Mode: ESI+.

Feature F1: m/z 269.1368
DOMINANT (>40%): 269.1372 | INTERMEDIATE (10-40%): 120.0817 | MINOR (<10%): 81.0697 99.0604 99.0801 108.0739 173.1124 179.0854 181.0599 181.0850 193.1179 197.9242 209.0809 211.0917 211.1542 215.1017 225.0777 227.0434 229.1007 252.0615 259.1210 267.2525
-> Low-mass fragments fit 120.0817 C8H10N+, 81.0697 C6H9+. Commonly read as 120.0817 (phenylalanine immonium), though other structures fit. No confident formula. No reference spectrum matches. RT = 3.0 min

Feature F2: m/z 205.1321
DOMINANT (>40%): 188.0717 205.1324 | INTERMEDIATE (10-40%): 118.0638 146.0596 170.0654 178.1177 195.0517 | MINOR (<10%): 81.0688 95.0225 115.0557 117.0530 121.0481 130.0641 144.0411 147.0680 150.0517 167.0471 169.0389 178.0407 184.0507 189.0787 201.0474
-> Best ion formula, uncertain: C10H18N2NaO+. This scan alone may not settle the call. Some main peaks are unassigned, so the spectrum may be mixed. RT = 3.0 min

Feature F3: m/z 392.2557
DOMINANT (>40%): 86.0968 [C5H12N+] 120.0812 [C8H10N+] 233.1662 [C14H21N2O+] | INTERMEDIATE (10-40%): 199.1820 [C11H23N2O+] 227.1776 [C12H23N2O2+] 261.1603 [C15H21N2O2+] 279.1732 [C15H23N2O3+] | MINOR (<10%): 103.0534 121.0860 128.1082 130.0660 132.0811 132.1012 145.0772 [C9H9N2+] 157.0772 166.0870 [C9H12NO2+] 167.0894 217.1001 229.1018 234.1700 245.1879 [C12H25N2O3+] 262.1635
-> [M+H]+ of C21H33N3O4; a weak lead is Leu-Ile-Phe, CCC(C)C(NC(=O)C(N)CC(C)C)C(=O)NC(Cc1ccccc1)C(=O)O or something close to it. Class: Polypeptides. (p = 0.52). RT = 2.8 min.
Candidates for C21H33N3O4 [M+H]+, with the chance of each: Leu-Leu-Phe, CC(C)CC(N)C(=O)NC(CC(C)C)C(=O)NC(Cc1ccccc1)C(=O)O: 0.14 | Ile-Leu-Phe, CCC(C)C(N)C(=O)NC(CC(C)C)C(=O)NC(Cc1ccccc1)C(=O)O: 0.05 | Ile-Ile-Phe, CCC(C)C(N)C(=O)NC(C(=O)NC(Cc1ccccc1)C(=O)O)C(C)CC: 0.04 | Leu-Ile-Phe, CCC(C)C(NC(=O)C(N)CC(C)C)C(=O)NC(Cc1ccccc1)C(=O)O: 0.03 | none of these: 0.74

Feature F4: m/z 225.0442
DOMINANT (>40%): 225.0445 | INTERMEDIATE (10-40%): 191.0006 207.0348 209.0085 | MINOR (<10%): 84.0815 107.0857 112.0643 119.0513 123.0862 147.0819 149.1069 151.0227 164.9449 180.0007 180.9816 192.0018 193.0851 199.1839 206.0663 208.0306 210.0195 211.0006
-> Precursor loses H2O to 207.0348. No confident formula. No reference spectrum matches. RT = 2.9 min

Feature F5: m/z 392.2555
DOMINANT (>40%): 86.0967 [C5H12N+] 120.0813 [C8H10N+] 166.0879 [C9H12NO2+] 233.1666 [C14H21N2O+] | INTERMEDIATE (10-40%): 197.1294 [C10H17N2O2+] 199.1826 245.1873 [C12H25N2O3+] 261.1619 [C15H21N2O2+] | MINOR (<10%): 84.0437 [C4H6NO+] 103.0549 121.0846 129.0670 [C5H9N2O2+] 130.0657 [C9H8N+] 132.1030 [C6H14NO2+] 167.0909 197.1670 198.1311 227.1778 231.1174 [C18H15+] 234.1712 259.1116 279.1730 [C15H23N2O3+]
-> [M+H]+ of C21H33N3O4; a weak lead is Phe-Leu-Ile, CCC(C)C(NC(=O)C(CC(C)C)NC(=O)C(N)Cc1ccccc1)C(=O)O or something close to it. (p = 0.51). RT = 2.8 min

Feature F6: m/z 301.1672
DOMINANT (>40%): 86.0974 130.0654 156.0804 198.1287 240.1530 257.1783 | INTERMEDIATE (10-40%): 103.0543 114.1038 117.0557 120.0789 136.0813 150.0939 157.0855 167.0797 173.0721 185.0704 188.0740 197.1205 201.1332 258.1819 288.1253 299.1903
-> Precursor loses CO2 to 257.1783. Low-mass fragments fit 130.0654 C9H8N+, 117.0557 C5H9O3+, 103.0543 C8H7+, 86.0974 C5H12N+. Commonly read as 130.0654 (indole methylene), 86.0974 (leucine or isoleucine immonium), though other structures fit. Ranked ion formulas (unconfirmed): C16H21N4O2+ (score 0.19, explains 55%). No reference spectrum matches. RT = 2.8 min

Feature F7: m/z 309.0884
DOMINANT (>40%): 263.0826 [C16H11N2O2+ loss of CH2O2] 309.0868 [C17H13N2O4+ (precursor)] | INTERMEDIATE (10-40%): 205.0765 [C14H9N2+] 206.0836 [C14H10N2+•] 281.0956 291.0780 [C17H11N2O3+ loss of H2O] | MINOR (<10%): 156.0801 166.0832 177.0547 [C10H9O3+] 178.0653 [C13H8N+] 180.0787 181.0841 193.0768 [C13H9N2+] 207.0919 [C14H11N2+] 216.0710 217.0753 234.0802 235.0884 [C15H11N2O+ loss of C2H2O3] 264.0864 282.0943 292.0837 [C17H12N2O3+•] 307.1523
-> Tentatively Flazin, O=C(O)c1cc2c([nH]c3ccccc32)c(-c2ccc(CO)o2)n1 (C17H12N2O4, [M+H]+). (p = 0.50). RT = 3.0 min.
Candidates for C17H12N2O4 [M+H]+, with the chance of each: Flazin, O=C(O)c1cc2c([nH]c3ccccc32)c(-c2ccc(CO)o2)n1: 0.50 | O=C1c2ncccc2-c2[nH]c(=O)c3cc(CO)c(CO)cc3c21: 0.03 | none of these: 0.47

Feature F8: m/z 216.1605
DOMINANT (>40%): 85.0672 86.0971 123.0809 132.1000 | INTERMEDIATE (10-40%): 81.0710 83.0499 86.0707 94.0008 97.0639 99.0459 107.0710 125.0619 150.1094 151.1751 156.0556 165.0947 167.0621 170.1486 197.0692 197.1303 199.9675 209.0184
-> Likely formula C11H21NO3 ([M+H]+, ion C11H22NO3+). RT = 3.1 min

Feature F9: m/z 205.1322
DOMINANT (>40%): 205.1324 [C10H18N2NaO+ (precursor)] | INTERMEDIATE (10-40%): 178.1215 [C9H17NNaO+ loss of HCN] 188.0686 | MINOR (<10%): 83.9750 84.9719 95.0605 [C5H7N2+] 116.0585 117.0602 118.0632 [C6H9NNa+ loss of C4H9NO] 125.9867 132.9666 136.9666 143.0755 144.0809 145.0909 146.0603 162.9847 179.1265 186.0904 188.0068 193.0608 196.1337
-> Ion formula C10H18N2NaO+; adduct and structure open. This scan alone may not settle the call. (p = 0.93). RT = 3.0 min

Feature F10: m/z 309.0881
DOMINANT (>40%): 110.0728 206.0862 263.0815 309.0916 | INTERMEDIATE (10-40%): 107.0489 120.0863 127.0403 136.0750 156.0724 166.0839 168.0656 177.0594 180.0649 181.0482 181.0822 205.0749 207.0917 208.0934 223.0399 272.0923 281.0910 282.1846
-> Best ion formula, uncertain: C17H13N2O4+. RT = 3.0 min

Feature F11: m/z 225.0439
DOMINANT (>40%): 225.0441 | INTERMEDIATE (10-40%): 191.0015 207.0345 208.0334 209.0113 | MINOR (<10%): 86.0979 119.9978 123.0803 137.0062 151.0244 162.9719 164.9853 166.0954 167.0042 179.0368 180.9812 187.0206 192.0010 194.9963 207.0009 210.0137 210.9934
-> Best ion formula, uncertain: C16H5N2+. Possibly formed in the source. RT = 2.8 min

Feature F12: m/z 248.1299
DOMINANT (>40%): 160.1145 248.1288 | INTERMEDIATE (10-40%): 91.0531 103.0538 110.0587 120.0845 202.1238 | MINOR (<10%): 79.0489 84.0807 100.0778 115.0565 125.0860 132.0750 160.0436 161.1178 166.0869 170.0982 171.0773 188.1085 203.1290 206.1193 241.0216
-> Ion formula C14H18NO3+; adduct and structure open. This scan alone may not settle the call. RT = 3.1 min

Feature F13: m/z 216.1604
DOMINANT (>40%): 86.0971 [C5H12N+] 132.1024 [C6H14NO2+ loss of C5H8O] | INTERMEDIATE (10-40%): 85.0647 [C5H9O+] 170.1572 216.1594 [C11H22NO3+ (precursor)] | MINOR (<10%): 76.9544 87.1017 91.0563 97.0648 [C6H9O+] 123.0795 133.1051 133.9306 155.0388 155.1517 169.1456 170.0844 170.1173 [C9H16NO2+ loss of C2H6O] 175.0673 181.1264 198.1566 199.1555 212.0872
-> Likely formula C11H21NO3 ([M+H]+, ion C11H22NO3+). Class: Carboxylic acids and derivatives. This scan alone may not settle the call. (p = 0.76). RT = 3.0 min

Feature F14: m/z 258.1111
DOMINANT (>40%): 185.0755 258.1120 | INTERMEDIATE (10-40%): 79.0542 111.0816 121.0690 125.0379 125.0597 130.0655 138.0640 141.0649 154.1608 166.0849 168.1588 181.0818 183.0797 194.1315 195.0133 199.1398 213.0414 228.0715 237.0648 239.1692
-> Best ion formula, uncertain: C13H17NNaO3+. Another ion of the same compound would help confirm this. RT = 3.0 min

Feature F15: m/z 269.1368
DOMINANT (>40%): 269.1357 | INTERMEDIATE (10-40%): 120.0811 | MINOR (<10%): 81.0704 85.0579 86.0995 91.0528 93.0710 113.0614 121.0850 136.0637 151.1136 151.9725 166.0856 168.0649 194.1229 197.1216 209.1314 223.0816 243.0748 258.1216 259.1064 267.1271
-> Low-mass fragments fit 120.0811 C8H10N+, 93.0710 C7H9+, 81.0704 C6H9+. Commonly read as 120.0811 (phenylalanine immonium), though other structures fit. No confident formula. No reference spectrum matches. RT = 3.0 min

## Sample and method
Organism: Eggerthella lenta
MS platform: maXis
Preparation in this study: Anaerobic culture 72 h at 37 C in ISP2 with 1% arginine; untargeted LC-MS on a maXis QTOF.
Setting: anaerobic, 37 C
Time: 72 h
Strain: CC82BHI2
Method: maXis
Medium: ISP2 with 1% arginine
Title: UCSF E lenta cultures of 30 isolates
Accession: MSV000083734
